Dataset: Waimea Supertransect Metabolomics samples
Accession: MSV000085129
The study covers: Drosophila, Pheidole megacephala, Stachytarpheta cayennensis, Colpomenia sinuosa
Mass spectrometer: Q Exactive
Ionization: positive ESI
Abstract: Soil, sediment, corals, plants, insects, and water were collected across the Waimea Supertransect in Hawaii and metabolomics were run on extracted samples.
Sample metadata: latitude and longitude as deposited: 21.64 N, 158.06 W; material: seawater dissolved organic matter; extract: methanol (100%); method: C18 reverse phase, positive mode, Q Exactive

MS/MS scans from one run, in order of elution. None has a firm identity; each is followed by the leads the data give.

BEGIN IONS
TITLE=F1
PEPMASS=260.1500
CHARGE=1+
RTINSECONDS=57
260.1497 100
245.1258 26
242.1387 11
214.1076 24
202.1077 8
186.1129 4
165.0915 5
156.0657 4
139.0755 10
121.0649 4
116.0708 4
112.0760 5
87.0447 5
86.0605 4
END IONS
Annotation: Tentative composition C12H22NO5+. This scan alone may not settle the call.
Peak assignments: 260.1497: precursor; 242.1387: C12H20NO4+; 214.1076: C10H16NO4+; 202.1077: C9H16NO4+; 186.1129: C9H16NO3+; 165.0915: C10H13O2+; 156.0657: C7H10NO3+; 139.0755: C8H11O2+; 121.0649: C8H9O+; 116.0708: C5H10NO2+; 112.0760: C6H10NO+; 87.0447: C4H7O2+; 86.0605: C4H8NO+

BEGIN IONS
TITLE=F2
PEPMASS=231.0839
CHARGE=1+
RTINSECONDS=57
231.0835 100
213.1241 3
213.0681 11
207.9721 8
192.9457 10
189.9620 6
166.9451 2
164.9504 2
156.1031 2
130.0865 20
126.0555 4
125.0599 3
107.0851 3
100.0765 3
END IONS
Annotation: Likely inorganic or metal-containing ion. This scan alone may not settle the call.

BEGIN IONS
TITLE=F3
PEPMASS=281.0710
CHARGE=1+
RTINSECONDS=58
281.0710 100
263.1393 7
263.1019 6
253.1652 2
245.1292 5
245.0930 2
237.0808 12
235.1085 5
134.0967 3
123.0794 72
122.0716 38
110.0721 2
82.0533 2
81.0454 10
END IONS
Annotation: Tentative composition C11H13N4O3S+.
Peak assignments: 281.0710: precursor; 237.0808: C10H13N4OS+; 134.0967: C9H12N+; 123.0794: C6H9N3+•; 122.0716: C6H8N3+; 81.0454: C4H5N2+
